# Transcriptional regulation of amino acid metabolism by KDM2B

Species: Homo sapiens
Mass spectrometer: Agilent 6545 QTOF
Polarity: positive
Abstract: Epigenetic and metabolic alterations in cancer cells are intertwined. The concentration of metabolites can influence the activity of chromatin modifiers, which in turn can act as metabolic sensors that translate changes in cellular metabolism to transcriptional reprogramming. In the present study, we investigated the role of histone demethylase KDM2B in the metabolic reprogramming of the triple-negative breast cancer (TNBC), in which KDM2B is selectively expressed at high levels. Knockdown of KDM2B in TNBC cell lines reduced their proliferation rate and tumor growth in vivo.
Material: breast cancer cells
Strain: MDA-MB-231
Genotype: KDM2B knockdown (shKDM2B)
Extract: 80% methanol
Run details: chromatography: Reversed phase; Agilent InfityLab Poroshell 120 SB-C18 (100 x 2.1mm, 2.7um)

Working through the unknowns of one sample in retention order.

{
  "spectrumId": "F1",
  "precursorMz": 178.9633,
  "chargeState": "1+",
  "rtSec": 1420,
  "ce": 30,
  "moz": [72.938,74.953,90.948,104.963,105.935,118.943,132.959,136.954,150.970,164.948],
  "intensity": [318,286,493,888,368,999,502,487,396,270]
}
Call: Reads as inorganic or metal-containing ion. Estimated probability 0.80.

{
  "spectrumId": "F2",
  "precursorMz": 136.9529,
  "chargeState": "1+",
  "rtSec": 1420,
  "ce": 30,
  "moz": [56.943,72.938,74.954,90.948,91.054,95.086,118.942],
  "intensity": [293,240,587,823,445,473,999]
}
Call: Reads as inorganic or metal-containing ion. Estimated probability 0.80.

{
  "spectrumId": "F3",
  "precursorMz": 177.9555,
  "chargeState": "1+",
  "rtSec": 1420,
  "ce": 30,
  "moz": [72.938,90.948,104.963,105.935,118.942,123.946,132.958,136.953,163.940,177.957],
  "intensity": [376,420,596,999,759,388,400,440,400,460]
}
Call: Reads as inorganic or metal-containing ion. Estimated probability 0.80.

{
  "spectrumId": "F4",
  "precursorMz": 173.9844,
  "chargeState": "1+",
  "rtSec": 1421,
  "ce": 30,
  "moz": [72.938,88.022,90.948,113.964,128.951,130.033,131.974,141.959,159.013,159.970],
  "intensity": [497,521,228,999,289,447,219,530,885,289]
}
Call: Reads as inorganic or metal-containing ion. Estimated probability 0.80.

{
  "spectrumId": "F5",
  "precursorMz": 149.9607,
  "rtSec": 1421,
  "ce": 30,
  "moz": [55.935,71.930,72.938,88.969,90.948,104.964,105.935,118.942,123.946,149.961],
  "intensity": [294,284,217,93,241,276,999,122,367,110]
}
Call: Reads as inorganic or metal-containing ion. Estimated probability 0.80.

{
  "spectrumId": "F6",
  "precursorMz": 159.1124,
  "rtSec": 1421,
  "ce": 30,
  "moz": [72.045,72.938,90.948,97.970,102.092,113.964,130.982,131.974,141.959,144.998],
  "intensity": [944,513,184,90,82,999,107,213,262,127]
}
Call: Likely formula C7H14N2O2 ([M+H]+, ion C7H15N2O2+). Much of the strong signal is not assigned to this ion.

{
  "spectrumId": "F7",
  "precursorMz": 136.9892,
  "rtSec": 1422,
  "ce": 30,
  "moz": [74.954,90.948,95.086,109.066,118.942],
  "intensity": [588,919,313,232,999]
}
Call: Reads as inorganic or metal-containing ion. Estimated probability 0.80.

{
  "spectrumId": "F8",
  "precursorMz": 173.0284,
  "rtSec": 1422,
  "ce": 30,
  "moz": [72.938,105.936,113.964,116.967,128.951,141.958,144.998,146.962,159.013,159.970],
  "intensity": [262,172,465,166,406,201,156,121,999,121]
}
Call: Reads as inorganic or metal-containing ion. Estimated probability 0.80.
